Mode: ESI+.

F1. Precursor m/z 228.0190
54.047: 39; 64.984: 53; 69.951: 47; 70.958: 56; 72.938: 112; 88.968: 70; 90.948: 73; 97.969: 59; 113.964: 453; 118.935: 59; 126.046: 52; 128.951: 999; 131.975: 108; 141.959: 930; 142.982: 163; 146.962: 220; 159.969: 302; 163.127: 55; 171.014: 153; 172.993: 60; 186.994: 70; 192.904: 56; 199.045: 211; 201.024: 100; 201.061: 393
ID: Reads as inorganic or metal-containing ion. tR 1.0 min.

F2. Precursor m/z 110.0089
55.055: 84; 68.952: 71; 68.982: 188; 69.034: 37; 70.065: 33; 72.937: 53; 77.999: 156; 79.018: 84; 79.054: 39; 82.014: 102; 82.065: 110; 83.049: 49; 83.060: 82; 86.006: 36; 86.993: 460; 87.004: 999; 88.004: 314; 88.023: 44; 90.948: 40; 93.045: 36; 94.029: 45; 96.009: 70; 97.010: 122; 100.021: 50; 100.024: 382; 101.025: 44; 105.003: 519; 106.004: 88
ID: Reads as magnesium adduct ion (MgC3H4NO2+). tR 1.0 min.

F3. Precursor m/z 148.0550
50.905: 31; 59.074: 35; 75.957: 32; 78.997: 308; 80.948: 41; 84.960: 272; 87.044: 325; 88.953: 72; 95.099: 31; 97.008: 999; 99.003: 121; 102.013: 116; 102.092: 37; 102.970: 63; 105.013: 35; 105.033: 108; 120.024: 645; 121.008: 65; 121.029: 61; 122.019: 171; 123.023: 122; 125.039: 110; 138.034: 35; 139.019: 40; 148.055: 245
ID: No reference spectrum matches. Formula: undetermined. Losses from the precursor: C2H4 to 120.024, C2H6O to 102.013. Low-mass fragments fit 87.044 C4H7O2+. tR 0.9 min.

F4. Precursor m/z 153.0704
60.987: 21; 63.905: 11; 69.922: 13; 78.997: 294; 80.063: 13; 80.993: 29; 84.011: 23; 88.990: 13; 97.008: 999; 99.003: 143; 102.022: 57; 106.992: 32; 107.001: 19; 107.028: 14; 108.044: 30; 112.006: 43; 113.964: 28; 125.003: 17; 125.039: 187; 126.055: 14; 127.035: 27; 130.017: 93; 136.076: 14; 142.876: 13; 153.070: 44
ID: Reads as metal adduct ion. tR 0.9 min.

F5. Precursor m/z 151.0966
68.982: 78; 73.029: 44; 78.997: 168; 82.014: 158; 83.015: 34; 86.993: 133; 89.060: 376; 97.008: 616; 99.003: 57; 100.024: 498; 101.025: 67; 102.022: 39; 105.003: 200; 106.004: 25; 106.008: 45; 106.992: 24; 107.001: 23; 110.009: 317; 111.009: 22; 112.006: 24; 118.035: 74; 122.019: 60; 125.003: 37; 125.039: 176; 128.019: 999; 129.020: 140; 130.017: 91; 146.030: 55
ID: Likely formula C6H14O4 ([M+H]+, ion C6H15O4+). Much of the strong signal is not assigned to this ion. tR 0.9 min.

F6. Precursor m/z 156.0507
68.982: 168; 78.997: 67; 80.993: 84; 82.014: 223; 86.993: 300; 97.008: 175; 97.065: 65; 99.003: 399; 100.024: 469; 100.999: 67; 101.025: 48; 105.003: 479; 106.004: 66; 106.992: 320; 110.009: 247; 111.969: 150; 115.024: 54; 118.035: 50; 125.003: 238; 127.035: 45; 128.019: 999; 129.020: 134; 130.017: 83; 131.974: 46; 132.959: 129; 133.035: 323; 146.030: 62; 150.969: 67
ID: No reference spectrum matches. Formula: undetermined. Losses from the precursor: C2H4 to 128.019, C2H6O to 110.009. tR 0.9 min.

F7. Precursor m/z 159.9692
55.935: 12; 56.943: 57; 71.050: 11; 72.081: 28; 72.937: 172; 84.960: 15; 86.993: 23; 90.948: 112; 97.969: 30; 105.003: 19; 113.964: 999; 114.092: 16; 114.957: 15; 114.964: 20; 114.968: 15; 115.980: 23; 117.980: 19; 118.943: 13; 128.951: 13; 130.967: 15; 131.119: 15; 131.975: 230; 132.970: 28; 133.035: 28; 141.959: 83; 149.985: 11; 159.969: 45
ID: Reads as inorganic or metal-containing ion. tR 0.9 min.

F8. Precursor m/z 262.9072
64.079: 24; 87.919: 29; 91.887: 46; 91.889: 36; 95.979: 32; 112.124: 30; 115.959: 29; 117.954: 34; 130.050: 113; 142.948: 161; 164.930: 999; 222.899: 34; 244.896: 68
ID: Reads as inorganic or metal-containing ion. tR 0.9 min.

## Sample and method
Mass spectrometer: Q Exactive
Study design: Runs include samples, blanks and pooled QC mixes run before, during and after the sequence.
Dataset: Laboratory UC Berkeley Metabolomics
